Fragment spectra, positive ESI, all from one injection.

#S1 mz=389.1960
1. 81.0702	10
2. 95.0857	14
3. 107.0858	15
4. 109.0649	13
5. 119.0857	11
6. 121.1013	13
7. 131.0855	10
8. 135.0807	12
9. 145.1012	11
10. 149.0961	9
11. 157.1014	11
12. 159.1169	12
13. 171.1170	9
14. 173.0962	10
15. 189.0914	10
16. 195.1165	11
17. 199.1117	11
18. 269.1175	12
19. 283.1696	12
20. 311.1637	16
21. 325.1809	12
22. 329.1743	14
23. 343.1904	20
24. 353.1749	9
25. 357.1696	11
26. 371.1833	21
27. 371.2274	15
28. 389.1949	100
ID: C22H29O6+; most likely C22H28O6 as [M+H]+. No structure assigned. RT 8.8 min.
Ranked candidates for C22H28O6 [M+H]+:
  Quassin, COC1=CC(C)C2CC3OC(=O)CC4C(C)=C(OC)C(=O)C(C2(C)C1=O)C34C (0.45)
  COC1=CC(C)C2CC3OC(=O)C=C4C(C)C5OCOC5C(C43C)C2(C)C1=O (0.08)
  COC(=O)C1CC(C)C(=O)C2C1(C)CCC1C(=O)OC(c3ccoc3)CC12C (0.04)
  COC1(C)C2(C(C)C)OC2C2OC23C2(C)CCC4=C(COC4=O)C2CC2OC213 (0.04)
  other (0.39)
Assigned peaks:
  m/z 81.0702 C6H9+
  m/z 95.0857 C7H11+
  m/z 107.0858 C8H11+
  m/z 109.0649 C7H9O+
  m/z 119.0857 C9H11+
  m/z 121.1013 C9H13+
  m/z 131.0855 C10H11+
  m/z 135.0807 C9H11O+
  m/z 145.1012 C11H13+
  m/z 149.0961 C10H13O+
  m/z 157.1014 C12H13+
  m/z 159.1169 C12H15+
  m/z 171.1170 C13H15+
  m/z 173.0962 C12H13O+
  m/z 189.0914 C12H13O2+
  m/z 195.1165 C15H15+
  m/z 199.1117 C14H15O+
  m/z 269.1175 C17H17O3+
  m/z 283.1696 C19H23O2+
  m/z 311.1637 C20H23O3+ (C2H6O3 lost)
  m/z 325.1809 C21H25O3+ (CH2O2 + H2O lost)
  m/z 329.1743 C20H25O4+ (C2H4O2 lost)
  m/z 343.1904 C21H27O4+ (CH2O2 lost)
  m/z 353.1749 C22H25O4+ (2 H2O lost)
  m/z 357.1696 C21H25O5+ (CH4O lost)
  m/z 389.1949 precursor

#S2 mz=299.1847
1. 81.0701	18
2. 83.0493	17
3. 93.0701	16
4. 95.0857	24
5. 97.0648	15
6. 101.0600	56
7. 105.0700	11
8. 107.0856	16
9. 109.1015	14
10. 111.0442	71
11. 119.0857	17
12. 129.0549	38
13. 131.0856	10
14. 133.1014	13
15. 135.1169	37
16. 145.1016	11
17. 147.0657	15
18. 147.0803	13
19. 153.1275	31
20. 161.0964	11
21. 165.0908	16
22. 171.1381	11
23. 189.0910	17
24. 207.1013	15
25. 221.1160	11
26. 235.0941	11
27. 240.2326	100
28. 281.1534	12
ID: Ion formula C16H27O5+; adduct and structure open. RT 8.6 min.
Assigned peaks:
  m/z 81.0701 C6H9+
  m/z 83.0493 C5H7O+
  m/z 93.0701 C7H9+
  m/z 95.0857 C7H11+
  m/z 97.0648 C6H9O+
  m/z 101.0600 C5H9O2+
  m/z 105.0700 C8H9+
  m/z 107.0856 C8H11+
  m/z 109.1015 C8H13+
  m/z 111.0442 C6H7O2+
  m/z 119.0857 C9H11+
  m/z 129.0549 C6H9O3+
  m/z 131.0856 C10H11+
  m/z 133.1014 C10H13+
  m/z 135.1169 C10H15+
  m/z 145.1016 C11H13+
  m/z 147.0657 C6H11O4+
  m/z 147.0803 C10H11O+
  m/z 153.1275 C10H17O+
  m/z 161.0964 C11H13O+
  m/z 165.0908 C10H13O2+
  m/z 171.1381 C10H19O2+

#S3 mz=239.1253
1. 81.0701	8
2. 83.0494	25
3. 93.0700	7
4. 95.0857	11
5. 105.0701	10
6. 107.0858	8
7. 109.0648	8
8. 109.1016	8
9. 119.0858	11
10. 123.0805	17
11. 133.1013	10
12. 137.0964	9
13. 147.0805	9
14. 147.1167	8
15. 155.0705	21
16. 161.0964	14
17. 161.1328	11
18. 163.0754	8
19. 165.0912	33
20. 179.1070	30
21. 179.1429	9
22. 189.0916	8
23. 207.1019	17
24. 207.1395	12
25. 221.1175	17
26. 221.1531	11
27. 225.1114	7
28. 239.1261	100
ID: Ion formula probably C11H20NaO4+. A better scan would help confirm this. RT 9.2 min.
Assigned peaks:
  m/z 81.0701 C6H9+
  m/z 83.0494 C5H7O+
  m/z 93.0700 C7H9+
  m/z 95.0857 C7H11+
  m/z 105.0701 C8H9+
  m/z 107.0858 C8H11+
  m/z 109.0648 C7H9O+
  m/z 109.1016 C8H13+
  m/z 119.0858 C9H11+
  m/z 123.0805 C8H11O+
  m/z 133.1013 C10H13+
  m/z 137.0964 C9H13O+
  m/z 147.0805 C10H11O+ (CH9NaO3 lost)
  m/z 147.1167 C11H15+ (H5NaO4 lost)
  m/z 155.0705 C8H11O3+ (C3H9NaO lost)
  m/z 161.0964 C11H13O+ (H7NaO3 lost)
  m/z 165.0912 C10H13O2+ (CH7NaO2 lost)
  m/z 179.1070 C11H15O2+ (H5NaO2 lost)
  m/z 239.1261 precursor

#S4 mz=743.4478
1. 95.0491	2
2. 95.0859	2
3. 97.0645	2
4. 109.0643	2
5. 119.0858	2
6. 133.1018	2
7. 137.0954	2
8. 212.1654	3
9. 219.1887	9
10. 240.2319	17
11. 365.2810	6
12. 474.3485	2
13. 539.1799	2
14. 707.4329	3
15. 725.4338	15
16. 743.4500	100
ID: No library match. No formula scored well. By mass alone: 133.1018 C10H13+, 119.0858 C9H11+, 95.0859 C7H11+, 95.0491 C6H7O+. RT 8.6 min.

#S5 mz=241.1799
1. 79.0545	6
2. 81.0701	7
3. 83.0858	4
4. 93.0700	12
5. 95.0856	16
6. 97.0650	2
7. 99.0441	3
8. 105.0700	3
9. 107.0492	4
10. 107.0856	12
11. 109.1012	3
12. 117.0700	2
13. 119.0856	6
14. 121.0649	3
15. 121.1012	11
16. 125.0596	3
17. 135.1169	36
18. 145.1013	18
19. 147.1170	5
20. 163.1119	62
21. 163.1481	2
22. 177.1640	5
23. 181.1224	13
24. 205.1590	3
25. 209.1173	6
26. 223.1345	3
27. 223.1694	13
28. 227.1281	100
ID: C14H25O3+; most likely C14H24O3 as [M+H]+. No structure assigned. RT 8.6 min.
Assigned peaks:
  m/z 79.0545 C6H7+
  m/z 81.0701 C6H9+
  m/z 93.0700 C7H9+
  m/z 95.0856 C7H11+
  m/z 107.0856 C8H11+
  m/z 119.0856 C9H11+
  m/z 121.1012 C9H13+
  m/z 135.1169 C10H15+
  m/z 145.1013 C11H13+ (C3H12O3 lost)
  m/z 147.1170 C11H15+ (C3H10O3 lost)
  m/z 163.1119 C11H15O+ (C3H10O2 lost)
  m/z 177.1640 C13H21+ (CH2O2 + H2O lost)
  m/z 181.1224 C11H17O2+ (C3H8O lost)
  m/z 223.1694 C14H23O2+ (H2O lost)

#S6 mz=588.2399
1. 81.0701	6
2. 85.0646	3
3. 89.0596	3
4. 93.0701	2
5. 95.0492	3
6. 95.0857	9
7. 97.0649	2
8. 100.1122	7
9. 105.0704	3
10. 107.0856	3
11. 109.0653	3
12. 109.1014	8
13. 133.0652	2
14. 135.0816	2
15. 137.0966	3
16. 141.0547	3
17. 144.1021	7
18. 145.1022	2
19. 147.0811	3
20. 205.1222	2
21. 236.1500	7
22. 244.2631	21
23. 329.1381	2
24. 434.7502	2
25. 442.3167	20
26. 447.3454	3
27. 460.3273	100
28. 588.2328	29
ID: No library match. No formula scored well. By mass alone: 144.1021 C7H14NO2+, 109.1014 C8H13+, 100.1122 C6H14N+, 95.0857 C7H11+, 81.0701 C6H9+. RT 9.1 min.

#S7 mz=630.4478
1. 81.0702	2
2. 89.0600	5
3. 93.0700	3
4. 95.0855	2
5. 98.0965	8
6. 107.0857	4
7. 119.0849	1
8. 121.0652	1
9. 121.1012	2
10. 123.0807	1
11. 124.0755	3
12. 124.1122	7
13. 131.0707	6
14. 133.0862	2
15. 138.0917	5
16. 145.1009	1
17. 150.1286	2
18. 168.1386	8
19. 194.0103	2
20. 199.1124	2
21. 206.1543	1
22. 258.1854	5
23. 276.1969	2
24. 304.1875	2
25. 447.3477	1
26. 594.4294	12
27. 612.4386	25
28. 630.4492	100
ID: C36H60N3O6+; most likely C36H59N3O6 as [M+H]+. No structure assigned. RT 8.8 min.
Assigned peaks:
  m/z 81.0702 C6H9+
  m/z 93.0700 C7H9+
  m/z 95.0855 C7H11+
  m/z 98.0965 C6H12N+
  m/z 107.0857 C8H11+
  m/z 119.0849 C9H11+
  m/z 121.0652 C8H9O+
  m/z 121.1012 C9H13+
  m/z 123.0807 C8H11O+
  m/z 124.0755 C7H10NO+
  m/z 124.1122 C8H14N+
  m/z 131.0707 C6H11O3+
  m/z 138.0917 C8H12NO+
  m/z 145.1009 C11H13+
  m/z 150.1286 C10H16N+
  m/z 168.1386 C10H18NO+
  m/z 199.1124 C14H15O+
  m/z 206.1543 C13H20NO+
  m/z 258.1854 C17H24NO+
  m/z 276.1969 C17H26NO2+
  m/z 304.1875 C13H26N3O5+
  m/z 447.3477 C28H47O4+
  m/z 594.4294 C36H56N3O4+ (2 H2O lost)
  m/z 612.4386 C36H58N3O5+ (H2O lost)
  m/z 630.4492 precursor

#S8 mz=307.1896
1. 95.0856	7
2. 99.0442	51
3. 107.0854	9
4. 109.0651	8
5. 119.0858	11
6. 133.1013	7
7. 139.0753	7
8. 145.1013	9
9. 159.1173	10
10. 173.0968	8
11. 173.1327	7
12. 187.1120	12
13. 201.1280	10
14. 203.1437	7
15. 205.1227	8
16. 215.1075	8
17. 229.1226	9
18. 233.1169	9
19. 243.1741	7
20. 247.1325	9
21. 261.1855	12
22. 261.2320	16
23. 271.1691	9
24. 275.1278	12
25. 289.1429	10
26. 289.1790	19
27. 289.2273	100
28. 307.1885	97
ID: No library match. No formula scored well. Mass differences fit H2O to 289.1790, CH2O2 to 261.1855. By mass alone: 173.1327 C13H17+, 159.1173 C12H15+, 145.1013 C11H13+, 133.1013 C10H13+, 119.0858 C9H11+, 109.0651 C7H9O+, 107.0854 C8H11+, 99.0442 C5H7O2+, 95.0856 C7H11+. RT 8.8 min.

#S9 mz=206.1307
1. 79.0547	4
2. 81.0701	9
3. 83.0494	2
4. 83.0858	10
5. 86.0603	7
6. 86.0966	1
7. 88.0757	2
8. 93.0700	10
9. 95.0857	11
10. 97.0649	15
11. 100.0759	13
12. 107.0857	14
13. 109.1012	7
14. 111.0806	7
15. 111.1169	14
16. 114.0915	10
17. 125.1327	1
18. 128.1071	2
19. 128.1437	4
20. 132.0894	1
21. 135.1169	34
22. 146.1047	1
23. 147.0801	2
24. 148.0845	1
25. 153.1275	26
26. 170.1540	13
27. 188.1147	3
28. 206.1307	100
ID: Ion formula probably C10H21ClNO+. RT 8.6 min.
Assigned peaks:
  m/z 79.0547 C6H7+
  m/z 81.0701 C6H9+
  m/z 83.0494 C5H7O+
  m/z 83.0858 C6H11+
  m/z 86.0603 C4H8NO+
  m/z 88.0757 C4H10NO+
  m/z 93.0700 C7H9+
  m/z 95.0857 C7H11+
  m/z 97.0649 C6H9O+
  m/z 100.0759 C5H10NO+
  m/z 107.0857 C8H11+ (C2H10ClNO lost)
  m/z 109.1012 C8H13+ (C2H8ClNO lost)
  m/z 111.0806 C7H11O+ (C3H10ClN lost)
  m/z 111.1169 C8H15+ (C2H6ClNO lost)
  m/z 114.0915 C6H12NO+ (C4H9Cl lost)
  m/z 128.1071 C7H14NO+ (C3H7Cl lost)
  m/z 128.1437 C8H18N+ (C2H3ClO lost)
  m/z 170.1540 C10H20NO+ (HCl lost)
  m/z 206.1307 precursor

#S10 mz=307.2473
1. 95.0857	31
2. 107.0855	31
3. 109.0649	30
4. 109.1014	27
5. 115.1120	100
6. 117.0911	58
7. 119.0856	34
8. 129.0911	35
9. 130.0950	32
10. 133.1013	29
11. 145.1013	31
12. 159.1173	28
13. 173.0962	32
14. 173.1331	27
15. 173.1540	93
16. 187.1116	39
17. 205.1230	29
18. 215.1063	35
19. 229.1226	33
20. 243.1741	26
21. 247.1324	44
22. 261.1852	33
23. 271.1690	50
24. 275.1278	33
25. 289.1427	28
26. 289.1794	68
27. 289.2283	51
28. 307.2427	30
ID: Ion formula C16H35O5+; adduct and structure open. A better scan would help confirm this. RT 9.0 min.

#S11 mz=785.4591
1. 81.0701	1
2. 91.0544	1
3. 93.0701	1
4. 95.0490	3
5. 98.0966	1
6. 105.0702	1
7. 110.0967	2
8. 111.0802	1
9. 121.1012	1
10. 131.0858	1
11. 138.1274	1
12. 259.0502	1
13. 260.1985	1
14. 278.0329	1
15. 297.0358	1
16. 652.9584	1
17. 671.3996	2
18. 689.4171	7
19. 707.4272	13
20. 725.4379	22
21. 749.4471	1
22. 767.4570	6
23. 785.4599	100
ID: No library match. No formula scored well. Mass differences fit C2H4O2 to 725.4379. By mass alone: 138.1274 C9H16N+, 131.0858 C10H11+, 121.1012 C9H13+, 110.0967 C7H12N+, 98.0966 C6H12N+, 95.0490 C6H7O+, 81.0701 C6H9+. RT 9.0 min.

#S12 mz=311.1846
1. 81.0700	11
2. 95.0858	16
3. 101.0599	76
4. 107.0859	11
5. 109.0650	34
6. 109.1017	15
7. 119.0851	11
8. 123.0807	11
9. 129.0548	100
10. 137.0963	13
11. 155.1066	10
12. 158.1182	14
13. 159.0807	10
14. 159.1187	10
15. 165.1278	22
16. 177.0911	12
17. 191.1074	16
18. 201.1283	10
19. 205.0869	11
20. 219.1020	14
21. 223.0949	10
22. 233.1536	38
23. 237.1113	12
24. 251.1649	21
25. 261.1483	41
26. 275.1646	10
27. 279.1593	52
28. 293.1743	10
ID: C17H27O5+; most likely C17H26O5 as [M+H]+. No structure assigned. RT 8.9 min.
Assigned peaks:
  m/z 81.0700 C6H9+
  m/z 95.0858 C7H11+
  m/z 101.0599 C5H9O2+
  m/z 107.0859 C8H11+
  m/z 109.0650 C7H9O+
  m/z 109.1017 C8H13+
  m/z 119.0851 C9H11+
  m/z 123.0807 C8H11O+
  m/z 129.0548 C6H9O3+
  m/z 137.0963 C9H13O+
  m/z 155.1066 C9H15O2+
  m/z 159.0807 C11H11O+
  m/z 165.1278 C11H17O+
  m/z 177.0911 C11H13O2+
  m/z 191.1074 C12H15O2+
  m/z 201.1283 C14H17O+
  m/z 233.1536 C15H21O2+ (C2H6O3 lost)
  m/z 251.1649 C15H23O3+ (C2H4O2 lost)
  m/z 261.1483 C16H21O3+ (CH6O2 lost)
  m/z 275.1646 C17H23O3+ (2 H2O lost)
  m/z 279.1593 C16H23O4+ (CH4O lost)
  m/z 293.1743 C17H25O4+ (H2O lost)

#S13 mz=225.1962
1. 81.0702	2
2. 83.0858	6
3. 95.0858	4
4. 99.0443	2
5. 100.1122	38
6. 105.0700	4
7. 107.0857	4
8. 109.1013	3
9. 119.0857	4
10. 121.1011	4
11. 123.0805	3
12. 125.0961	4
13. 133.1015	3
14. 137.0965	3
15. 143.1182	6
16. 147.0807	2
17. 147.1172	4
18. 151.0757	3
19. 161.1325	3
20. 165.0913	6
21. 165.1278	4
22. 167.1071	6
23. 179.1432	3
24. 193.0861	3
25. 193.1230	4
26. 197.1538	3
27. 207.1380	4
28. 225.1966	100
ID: [M+H]+ of C13H24N2O; best candidate, uncertain: Dicyclohexylurea, O=C(NC1CCCCC1)NC1CCCCC1. RT 8.6 min.
Ranked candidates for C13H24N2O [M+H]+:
  Dicyclohexylurea, O=C(NC1CCCCC1)NC1CCCCC1 (0.70)
  other (0.30)
Assigned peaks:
  m/z 81.0702 C6H9+
  m/z 83.0858 C6H11+
  m/z 95.0858 C7H11+
  m/z 100.1122 C6H14N+
  m/z 105.0700 C8H9+
  m/z 107.0857 C8H11+
  m/z 109.1013 C8H13+
  m/z 119.0857 C9H11+
  m/z 121.1011 C9H13+
  m/z 123.0805 C8H11O+
  m/z 125.0961 C8H13O+
  m/z 133.1015 C10H13+ (C3H12N2O lost)
  m/z 137.0965 C9H13O+ (C4H12N2 lost)
  m/z 143.1182 C7H15N2O+ (C6H10 lost)
  m/z 147.1172 C11H15+ (C2H10N2O lost)
  m/z 161.1325 C12H17+ (CH8N2O lost)
  m/z 165.1278 C11H17O+ (C2H8N2 lost)
  m/z 179.1432 C12H19O+ (CH6N2 lost)
  m/z 225.1966 precursor

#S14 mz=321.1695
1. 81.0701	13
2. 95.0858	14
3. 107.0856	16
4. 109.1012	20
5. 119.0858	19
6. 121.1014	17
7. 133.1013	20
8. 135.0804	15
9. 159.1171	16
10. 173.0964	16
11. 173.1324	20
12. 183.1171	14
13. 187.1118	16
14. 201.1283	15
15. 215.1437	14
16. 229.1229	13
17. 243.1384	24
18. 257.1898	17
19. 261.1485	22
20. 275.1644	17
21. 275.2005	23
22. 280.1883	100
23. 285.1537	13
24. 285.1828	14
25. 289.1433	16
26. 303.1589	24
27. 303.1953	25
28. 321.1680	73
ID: C18H25O5+; most likely C18H24O5 as [M+H]+. No structure assigned. RT 9.2 min.
Assigned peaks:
  m/z 81.0701 C6H9+
  m/z 95.0858 C7H11+
  m/z 107.0856 C8H11+
  m/z 109.1012 C8H13+
  m/z 119.0858 C9H11+
  m/z 121.1014 C9H13+
  m/z 133.1013 C10H13+
  m/z 135.0804 C9H11O+
  m/z 159.1171 C12H15+
  m/z 173.0964 C12H13O+
  m/z 173.1324 C13H17+
  m/z 183.1171 C14H15+
  m/z 187.1118 C13H15O+
  m/z 201.1283 C14H17O+
  m/z 215.1437 C15H19O+
  m/z 229.1229 C15H17O2+ (C3H8O3 lost)
  m/z 243.1384 C16H19O2+ (C2H6O3 lost)
  m/z 261.1485 C16H21O3+ (C2H4O2 lost)
  m/z 275.1644 C17H23O3+ (CH2O2 lost)
  m/z 289.1433 C17H21O4+ (CH4O lost)
  m/z 303.1589 C18H23O4+ (H2O lost)
  m/z 321.1680 precursor

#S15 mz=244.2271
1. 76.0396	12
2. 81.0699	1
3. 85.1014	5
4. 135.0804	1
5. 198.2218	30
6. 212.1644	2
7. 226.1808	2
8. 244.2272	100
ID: Tentatively 2-(dodecylamino)acetic acid, CCCCCCCCCCCCNCC(=O)O or a related isomer (C14H29NO2, [M+H]+). Class: Carboxylic acids and derivatives. RT 8.8 min.
Ranked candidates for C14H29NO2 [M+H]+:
  2-(dodecylamino)acetic acid, CCCCCCCCCCCCNCC(=O)O (0.63)
  other (0.37)
Assigned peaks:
  m/z 76.0396 C2H6NO2+
  m/z 85.1014 C6H13+
  m/z 198.2218 C13H28N+ (CH2O2 lost)
  m/z 244.2272 precursor

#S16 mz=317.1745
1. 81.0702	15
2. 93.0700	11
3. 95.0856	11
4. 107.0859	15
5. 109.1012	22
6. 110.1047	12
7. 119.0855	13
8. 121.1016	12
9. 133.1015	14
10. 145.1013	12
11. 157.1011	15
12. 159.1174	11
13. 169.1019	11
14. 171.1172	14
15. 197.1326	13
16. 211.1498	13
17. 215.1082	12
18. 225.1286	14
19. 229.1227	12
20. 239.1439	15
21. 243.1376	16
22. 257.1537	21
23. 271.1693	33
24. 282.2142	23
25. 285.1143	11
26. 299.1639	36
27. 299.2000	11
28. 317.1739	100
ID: C19H25O4+; most likely C19H24O4 as [M+H]+. No structure assigned. RT 9.0 min.
Assigned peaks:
  m/z 81.0702 C6H9+
  m/z 93.0700 C7H9+
  m/z 95.0856 C7H11+
  m/z 107.0859 C8H11+
  m/z 109.1012 C8H13+
  m/z 119.0855 C9H11+
  m/z 121.1016 C9H13+
  m/z 133.1015 C10H13+
  m/z 145.1013 C11H13+
  m/z 157.1011 C12H13+
  m/z 159.1174 C12H15+
  m/z 169.1019 C13H13+
  m/z 171.1172 C13H15+
  m/z 197.1326 C15H17+
  m/z 225.1286 C16H17O+ (C3H8O3 lost)
  m/z 229.1227 C15H17O2+ (C4H8O2 lost)
  m/z 239.1439 C17H19O+ (C2H6O3 lost)
  m/z 243.1376 C16H19O2+ (C3H6O2 lost)
  m/z 257.1537 C17H21O2+ (C2H4O2 lost)
  m/z 271.1693 C18H23O2+ (CH2O2 lost)
  m/z 299.1639 C19H23O3+ (H2O lost)
  m/z 317.1739 precursor

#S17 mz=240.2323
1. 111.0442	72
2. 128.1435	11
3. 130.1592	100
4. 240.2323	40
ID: C15H30NO+; most likely C15H29NO as [M+H]+. No structure assigned. A better scan would help confirm this. RT 8.7 min.
Ranked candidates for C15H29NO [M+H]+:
  2-[ethyl(2-ethylbutyl)amino]cycloheptan-1-one, CCC(CC)CN(CC)C1CCCCCC1=O (0.08)
  2-[2-(dibutylamino)ethyl]cyclopentan-1-one, CCCCN(CCCC)CCC1CCCC1=O (0.04)
  other (0.88)
Assigned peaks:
  m/z 128.1435 C8H18N+
  m/z 130.1592 C8H20N+
  m/z 240.2323 precursor

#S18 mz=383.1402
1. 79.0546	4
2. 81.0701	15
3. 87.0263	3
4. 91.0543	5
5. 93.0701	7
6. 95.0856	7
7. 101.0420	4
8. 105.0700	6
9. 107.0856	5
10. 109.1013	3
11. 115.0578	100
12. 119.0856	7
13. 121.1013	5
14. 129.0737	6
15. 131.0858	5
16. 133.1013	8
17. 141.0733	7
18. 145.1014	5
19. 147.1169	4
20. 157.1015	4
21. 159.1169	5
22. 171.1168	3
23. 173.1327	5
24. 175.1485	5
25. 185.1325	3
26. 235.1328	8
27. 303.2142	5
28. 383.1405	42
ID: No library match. Tentative formulas, best first: C19H24N2NaO3S+ 0.09. By mass alone: 173.1327 C13H17+, 159.1169 C12H15+, 145.1014 C11H13+, 133.1013 C10H13+, 131.0858 C10H11+, 119.0856 C9H11+, 107.0856 C8H11+, 105.0700 C8H9+, 95.0856 C7H11+, 93.0701 C7H9+, 81.0701 C6H9+. RT 8.6 min.

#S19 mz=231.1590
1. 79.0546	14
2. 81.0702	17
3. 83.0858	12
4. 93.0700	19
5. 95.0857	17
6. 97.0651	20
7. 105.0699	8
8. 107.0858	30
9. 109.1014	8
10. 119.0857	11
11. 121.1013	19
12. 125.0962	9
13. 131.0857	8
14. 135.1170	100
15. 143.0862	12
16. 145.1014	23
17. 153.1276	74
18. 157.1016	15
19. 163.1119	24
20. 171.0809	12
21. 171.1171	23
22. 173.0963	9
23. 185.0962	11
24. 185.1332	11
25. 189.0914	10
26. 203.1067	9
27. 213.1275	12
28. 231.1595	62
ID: Tentatively 11-methoxy-11-oxoundecanoic acid, COC(=O)CCCCCCCCCC(=O)O or a related isomer (C12H22O4, [M+H]+). RT 9.0 min.
Ranked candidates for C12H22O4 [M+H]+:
  11-methoxy-11-oxoundecanoic acid, COC(=O)CCCCCCCCCC(=O)O (0.17)
  Dodecanedioic acid, O=C(O)CCCCCCCCCCC(=O)O (0.13)
  other (0.70)
Assigned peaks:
  m/z 79.0546 C6H7+
  m/z 81.0702 C6H9+
  m/z 83.0858 C6H11+
  m/z 93.0700 C7H9+
  m/z 95.0857 C7H11+
  m/z 97.0651 C6H9O+
  m/z 105.0699 C8H9+
  m/z 107.0858 C8H11+
  m/z 109.1014 C8H13+
  m/z 119.0857 C9H11+
  m/z 121.1013 C9H13+
  m/z 125.0962 C8H13O+
  m/z 131.0857 C10H11+
  m/z 135.1170 C10H15+ (C2H8O4 lost)
  m/z 143.0862 C11H11+ (CH12O4 lost)
  m/z 145.1014 C11H13+ (CH10O4 lost)
  m/z 153.1276 C10H17O+ (C2H6O3 lost)
  m/z 163.1119 C11H15O+ (CH8O3 lost)
  m/z 231.1595 precursor

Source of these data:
Source given for the study: environmental samples
Mass spectrometer: Q-Exactive
Preparation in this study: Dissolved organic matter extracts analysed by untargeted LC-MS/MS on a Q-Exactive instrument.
Run details: material: seawater dissolved organic matter extract; method: Q-Exactive LC-MS/MS
Project: DOM Scripps Pier - 02162016
Tags: dissolved organic matter, metabolomics, non-targted LC-MS/MS
Accession: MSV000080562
